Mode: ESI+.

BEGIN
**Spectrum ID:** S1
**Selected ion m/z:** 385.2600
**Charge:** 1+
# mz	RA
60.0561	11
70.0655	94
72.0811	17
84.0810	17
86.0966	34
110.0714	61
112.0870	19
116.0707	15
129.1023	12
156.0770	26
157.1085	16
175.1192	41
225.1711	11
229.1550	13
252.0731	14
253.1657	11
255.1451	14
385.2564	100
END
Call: Formula candidates: C22H33N4O2+ (score 0.40, explains 81%). Low-mass fragments fit 157.1085 C6H13N4O+, 156.0770 C6H10N3O2+, 116.0707 C5H10NO2+, 112.0870 C5H10N3+, 110.0714 C5H8N3+, 86.0966 C5H12N+, 84.0810 C5H10N+, 72.0811 C4H10N+, 70.0655 C4H8N+. RT 0.3 min.

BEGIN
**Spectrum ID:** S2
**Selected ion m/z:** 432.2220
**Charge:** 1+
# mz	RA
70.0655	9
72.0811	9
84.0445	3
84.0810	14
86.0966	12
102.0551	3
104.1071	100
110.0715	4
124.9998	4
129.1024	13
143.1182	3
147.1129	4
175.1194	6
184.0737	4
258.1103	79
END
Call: Low-mass fragments fit 104.1071 C5H14NO+, 86.0966 C5H12N+, 84.0810 C5H10N+, 72.0811 C4H10N+, 70.0655 C4H8N+. RT 0.3 min.

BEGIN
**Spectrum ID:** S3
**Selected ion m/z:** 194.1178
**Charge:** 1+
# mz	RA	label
58.0657	17	C3H8N+
107.0492	4	C7H7O+ loss of C4H9NO
135.0442	62	C8H7O2+ loss of C3H9N
194.1178	100	C11H16NO2+ (precursor)
END
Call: Tentatively (4-carboxyphenyl)methyl-trimethylazanium, C[N+](C)(C)Cc1ccc(C(=O)O)cc1 (C11H16NO2, [M]+). RT 0.0 min.
Candidates for C11H16NO2 [M]+, with the chance of each: 58% (4-carboxyphenyl)methyl-trimethylazanium, C[N+](C)(C)Cc1ccc(C(=O)O)cc1 | 6% (3-carboxyphenyl)methyl-trimethylazanium, C[N+](C)(C)Cc1cccc(C(=O)O)c1 | 36% something else

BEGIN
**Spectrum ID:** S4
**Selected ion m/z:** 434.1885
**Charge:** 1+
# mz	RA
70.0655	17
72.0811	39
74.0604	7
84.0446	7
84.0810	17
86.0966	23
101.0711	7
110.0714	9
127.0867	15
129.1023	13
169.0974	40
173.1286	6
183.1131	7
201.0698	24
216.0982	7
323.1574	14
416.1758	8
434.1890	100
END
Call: Low-mass fragments fit 173.1286 C8H17N2O2+, 169.0974 C8H13N2O2+, 127.0867 C6H11N2O+, 110.0714 C5H8N3+, 101.0711 C4H9N2O+, 86.0966 C5H12N+, 84.0810 C5H10N+, 84.0446 C4H6NO+, 74.0604 C3H8NO+, 72.0811 C4H10N+, 70.0655 C4H8N+. RT 0.3 min.

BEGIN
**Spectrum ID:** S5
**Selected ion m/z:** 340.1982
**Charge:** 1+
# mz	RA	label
70.0655	8	C4H8N+
72.0812	4	C4H10N+
84.0810	7	C5H10N+
86.0966	14	C5H12N+
110.0714	100	C5H8N3+
129.1023	4
136.0872	7	C7H10N3+
138.0663	5	C6H8N3O+
156.0770	28	C6H10N3O2+
166.0614	9	C7H8N3O2+
178.1340	5	C10H16N3+
181.1087	17	C8H13N4O+
192.0771	7	C9H10N3O2+
209.1037	34	C9H13N4O2+
223.1557	11	C11H19N4O+
227.1144	10	C9H15N4O3+
251.1506	10	C12H19N4O2+ loss of C3H7NO2
340.1986	13	C15H26N5O4+ (precursor)
END
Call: Ion C15H26N5O4+, likely [M+H]+ of C15H25N5O4; structure open. Class: Polypeptides. RT 0.3 min.
Candidates for C15H25N5O4 [M+H]+, with the chance of each: 9% CCC(C)C(NC(=O)C(Cc1cnc[nH]1)NC(=O)C(C)N)C(=O)O | 4% CC(C)CC(NC(=O)C(Cc1cnc[nH]1)NC(=O)C(C)N)C(=O)O | 87% something else

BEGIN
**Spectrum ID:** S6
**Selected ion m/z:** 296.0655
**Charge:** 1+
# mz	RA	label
86.0966	18	C5H12N+
104.1071	100	C5H14NO+ choline
236.9927	30	C5H11KO6P+ from *CCOP(=O)([O-])OCC(O)CO
296.0660	26	C8H20KNO6P+ (precursor)
END
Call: [M+K]+ of C8H20NO6P, probably Glycero-3-phosphocholine, C[N+](C)(C)CCOP(=O)([O-])OCC(O)CO. RT 0.2 min.
Candidates for C8H20NO6P [M+K]+, with the chance of each: 87% Glycero-3-phosphocholine, C[N+](C)(C)CCOP(=O)([O-])OCC(O)CO | 13% something else

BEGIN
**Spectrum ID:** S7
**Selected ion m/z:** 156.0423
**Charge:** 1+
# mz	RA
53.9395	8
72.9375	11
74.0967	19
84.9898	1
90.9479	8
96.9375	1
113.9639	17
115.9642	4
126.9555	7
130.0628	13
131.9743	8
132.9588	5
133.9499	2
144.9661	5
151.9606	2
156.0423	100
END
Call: Reads as inorganic or metal-containing ion. This scan alone may not settle the call. RT 0.0 min.

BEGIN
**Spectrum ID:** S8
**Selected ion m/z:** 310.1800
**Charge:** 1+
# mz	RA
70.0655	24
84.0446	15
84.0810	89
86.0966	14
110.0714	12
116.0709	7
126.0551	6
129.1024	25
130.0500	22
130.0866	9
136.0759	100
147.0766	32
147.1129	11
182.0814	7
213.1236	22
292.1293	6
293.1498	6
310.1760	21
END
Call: Formula candidates: C12H28N3O4S+ (score 0.62, explains 91%). If right, neutral C12H27N3O4S, [M+H]+. If C12H28N3O4S+: peaks explained: 213.1236 C10H17N2O3+, 147.1129 C6H15N2O2+, 147.0766 C5H11N2O3+, 136.0759 C8H10NO+, 130.0866 C6H12NO2+, 130.0500 C5H8NO3+, 126.0551 C6H8NO2+, 116.0709 C5H10NO2+, 110.0714 C5H8N3+, 86.0966 C5H12N+, 84.0810 C5H10N+, 84.0446 C4H6NO+, 70.0655 C4H8N+. RT 0.3 min.

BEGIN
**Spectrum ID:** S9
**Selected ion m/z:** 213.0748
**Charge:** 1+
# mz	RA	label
70.0655	28	C4H8N+
72.0812	8	C4H10N+
84.0446	9	C4H6NO+
84.0810	12	C5H10N+
86.0966	10	C5H12N+
110.0714	100	C5H8N3+
116.0707	4
122.0713	5	C6H8N3+ loss of H6KNO2
130.0500	5
156.0771	22	C6H10N3O2+ loss of H4KN
156.9749	5
167.0934	6
174.9857	4
178.0613	4
182.9905	4
195.0883	9
END
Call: [M+K]+ of C6H14N4O2; a weak lead is Arginine, NC(N)=NCCCC(N)C(=O)O or something close to it. RT 0.2 min.
Candidates for C6H14N4O2 [M+K]+, with the chance of each: 34% Arginine, NC(N)=NCCCC(N)C(=O)O | 66% something else

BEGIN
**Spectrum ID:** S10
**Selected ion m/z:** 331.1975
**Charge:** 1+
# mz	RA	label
70.0655	16	C4H8N+
72.0811	13	C4H10N+
84.0446	13	C4H6NO+
84.0810	14	C5H10N+
86.0966	100	C5H12N+
90.0550	14	C3H8NO2+
129.1023	18
130.0500	19	C5H8NO3+
131.1180	8	C6H15N2O+
147.0765	25	C5H11N2O3+
157.1338	24	C8H17N2O+
196.1445	13	C10H18N3O+
197.1287	14	C10H17N2O2+
200.1030	7	C8H14N3O3+
201.0871	11	C8H13N2O4+
215.1393	10	C10H19N2O3+
225.1236	6	C11H17N2O3+
242.1502	8	C11H20N3O3+ loss of C3H7NO2
END
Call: [M+H]+ of C14H26N4O5; a weak lead is Ile-Ala-Gln, CCC(C)C(N)C(=O)NC(C)C(=O)NC(CCC(N)=O)C(=O)O or something close to it. RT 0.3 min.
Candidates for C14H26N4O5 [M+H]+, with the chance of each: 38% Ile-Ala-Gln, CCC(C)C(N)C(=O)NC(C)C(=O)NC(CCC(N)=O)C(=O)O | 62% something else

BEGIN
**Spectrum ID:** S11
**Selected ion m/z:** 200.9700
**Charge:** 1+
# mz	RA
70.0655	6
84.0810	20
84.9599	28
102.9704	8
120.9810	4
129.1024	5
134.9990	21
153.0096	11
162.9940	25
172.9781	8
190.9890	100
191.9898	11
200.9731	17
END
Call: Unknown. RT 0.2 min.

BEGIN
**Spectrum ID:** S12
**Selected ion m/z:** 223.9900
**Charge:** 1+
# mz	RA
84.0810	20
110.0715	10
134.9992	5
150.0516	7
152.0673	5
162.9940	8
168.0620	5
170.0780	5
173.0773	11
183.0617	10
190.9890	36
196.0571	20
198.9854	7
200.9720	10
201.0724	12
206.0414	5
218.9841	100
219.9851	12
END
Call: No annotation. RT 0.2 min.

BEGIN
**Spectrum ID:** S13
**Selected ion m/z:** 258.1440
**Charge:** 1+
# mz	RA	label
84.0446	4
84.0809	9	C5H10N+
86.0966	8	C5H12N+
104.1070	100	C5H14NO+
110.0714	10	C5H8N3+
124.9999	12
129.1023	10
184.0735	8
258.1450	7	C11H20N3O4+ (precursor)
END
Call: Ion formula probably C11H20N3O4+. RT 0.2 min.
Candidates for C11H19N3O4 [M+H]+, with the chance of each: 30% PyroGlu-Lys, NCCCCC(NC(=O)C1CCC(=O)N1)C(=O)O | 70% something else

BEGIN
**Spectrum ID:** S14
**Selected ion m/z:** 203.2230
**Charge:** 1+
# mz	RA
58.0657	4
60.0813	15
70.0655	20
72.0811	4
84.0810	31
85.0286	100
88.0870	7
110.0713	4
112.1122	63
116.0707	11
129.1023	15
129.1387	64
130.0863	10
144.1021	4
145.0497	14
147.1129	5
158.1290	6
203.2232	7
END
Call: Best structure, with high confidence: Spermine, NCCCNCCCCNCCCN (C10H26N4, [M+H]+). Some main peaks are unassigned, so the spectrum may be mixed. RT 0.2 min.

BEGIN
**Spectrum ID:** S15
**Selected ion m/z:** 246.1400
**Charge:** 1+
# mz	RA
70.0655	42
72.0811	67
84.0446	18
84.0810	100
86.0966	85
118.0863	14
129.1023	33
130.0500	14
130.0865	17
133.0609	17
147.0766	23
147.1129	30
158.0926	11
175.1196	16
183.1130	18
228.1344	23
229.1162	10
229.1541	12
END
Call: Unknown. RT 0.3 min.

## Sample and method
Organism or sample type: Mus musculus
Acquired on: Q Exactive
Study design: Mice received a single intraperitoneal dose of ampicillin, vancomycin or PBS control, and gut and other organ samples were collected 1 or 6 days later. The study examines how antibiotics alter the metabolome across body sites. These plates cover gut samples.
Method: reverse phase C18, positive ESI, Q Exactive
Extract: methanol-water (1:1)
Data set: ABX 3D Mouse Plates 1-16
Keywords: 3DMouse
